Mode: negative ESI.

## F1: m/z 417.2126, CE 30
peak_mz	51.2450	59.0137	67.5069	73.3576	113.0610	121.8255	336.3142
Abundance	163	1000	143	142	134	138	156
assignment	-	C2H3O2-	-	-	C6H9O2-	-	-
Interpretation: Ion formula probably C20H33O9-. Confidence 0.64. The spectrum may be mixed. RT 188 s.

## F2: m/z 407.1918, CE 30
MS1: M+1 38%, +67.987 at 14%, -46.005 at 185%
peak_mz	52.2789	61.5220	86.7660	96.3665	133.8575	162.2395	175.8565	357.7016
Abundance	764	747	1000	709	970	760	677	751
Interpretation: Ion formula probably C18H31O10-. A better scan would help confirm this. Much of the strong signal is not assigned to this ion. RT 189 s.

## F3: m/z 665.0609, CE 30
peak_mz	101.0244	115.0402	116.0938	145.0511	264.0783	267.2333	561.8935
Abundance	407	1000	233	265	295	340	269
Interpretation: Unknown. The spectrum may be mixed. RT 189 s.

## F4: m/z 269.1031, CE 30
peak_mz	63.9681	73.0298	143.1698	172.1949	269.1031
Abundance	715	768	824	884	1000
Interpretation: Ion formula probably C13H17O6-. A better scan would help confirm this. The spectrum may be mixed. RT 189 s.

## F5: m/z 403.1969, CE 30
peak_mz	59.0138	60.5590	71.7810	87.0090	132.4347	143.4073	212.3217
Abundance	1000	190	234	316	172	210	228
assignment	C2H3O2-	-	-	C3H3O3-	-	-	-
Interpretation: The ion is C19H31O9-. A better scan would help confirm this. Confidence 0.94. The spectrum may be mixed. RT 189 s.

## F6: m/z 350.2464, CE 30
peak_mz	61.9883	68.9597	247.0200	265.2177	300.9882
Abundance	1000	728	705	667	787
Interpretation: The ion is C18H37ClNO3-. Another ion of the same compound would help confirm this. Much of the strong signal is not assigned to this ion. RT 189 s.

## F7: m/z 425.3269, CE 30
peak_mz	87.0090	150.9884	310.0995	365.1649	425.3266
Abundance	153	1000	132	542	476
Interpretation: The ion is C25H45O5-. A better scan would help confirm this. Much of the strong signal is not assigned to this ion. The spectrum may be mixed. RT 189 s.

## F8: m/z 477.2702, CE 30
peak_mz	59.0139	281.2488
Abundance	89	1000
assignment	C2H3O2-	C18H33O2- (C5H8O8 lost)
Interpretation: Ion formula probably C23H41O10-. A better scan would help confirm this. Confidence 0.79. The spectrum may be mixed. RT 189 s.

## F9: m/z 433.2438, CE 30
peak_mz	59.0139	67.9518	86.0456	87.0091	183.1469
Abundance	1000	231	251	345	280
assignment	C2H3O2-	-	-	C3H3O3-	-
Interpretation: Ion formula probably C21H37O9-. Confidence 0.54. The spectrum may be mixed. RT 189 s.

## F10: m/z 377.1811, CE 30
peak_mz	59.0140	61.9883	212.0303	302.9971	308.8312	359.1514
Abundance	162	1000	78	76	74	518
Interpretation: Ion formula probably C17H29O9-. Another ion of the same compound would help confirm this. Much of the strong signal is not assigned to this ion. The spectrum may be mixed. RT 189 s.

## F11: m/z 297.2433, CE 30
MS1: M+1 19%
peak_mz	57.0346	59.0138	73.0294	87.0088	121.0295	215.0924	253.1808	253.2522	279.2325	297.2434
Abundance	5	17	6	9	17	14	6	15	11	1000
assignment	C3H5O-	C2H3O2-	C3H5O2-	C3H3O3-	-	-	C15H25O3- (C3H8 lost)	-	C18H31O2- (H2O lost)	C18H33O3- (precursor)
Interpretation: Ion C18H33O3-, likely [M-H]- of C18H34O3; structure open. Confidence 0.87. RT 190 s.

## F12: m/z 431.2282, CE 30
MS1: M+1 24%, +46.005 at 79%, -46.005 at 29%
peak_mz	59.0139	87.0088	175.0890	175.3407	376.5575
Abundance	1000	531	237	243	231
assignment	C2H3O2-	C3H3O3-	-	-	-
Interpretation: The ion is C21H35O9-. A better scan would help confirm this. Confidence 0.98. RT 190 s.

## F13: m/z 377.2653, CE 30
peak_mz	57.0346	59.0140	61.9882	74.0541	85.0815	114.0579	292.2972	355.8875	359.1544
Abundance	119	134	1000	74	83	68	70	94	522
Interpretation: No annotation. The spectrum may be mixed. RT 190 s.

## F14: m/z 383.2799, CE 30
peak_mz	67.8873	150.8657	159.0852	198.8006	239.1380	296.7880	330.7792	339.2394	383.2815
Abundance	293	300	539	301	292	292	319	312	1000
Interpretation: Ion formula probably C22H39O5-. A better scan would help confirm this. Much of the strong signal is not assigned to this ion. The spectrum may be mixed. RT 190 s.

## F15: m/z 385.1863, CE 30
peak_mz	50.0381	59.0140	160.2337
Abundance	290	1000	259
assignment	-	C2H3O2-	-
Interpretation: The ion is C19H29O8-. A better scan would help confirm this. Confidence 0.95. The spectrum may be mixed. RT 191 s.

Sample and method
Organism: Caenorhabditis elegans
Mass spectrometer: Thermo Orbitrap ID-X Tribrid
Preparation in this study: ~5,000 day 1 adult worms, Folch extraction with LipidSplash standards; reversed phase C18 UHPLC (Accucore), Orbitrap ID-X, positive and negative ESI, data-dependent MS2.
Material: whole worms (day 1 adults)
Medium: NGM plates with OP50, 51 mM NaCl
Time: day 1 adult
Genotype: osm-8(dr170) mutant
Method: negative mode lipidomics, C18
Study: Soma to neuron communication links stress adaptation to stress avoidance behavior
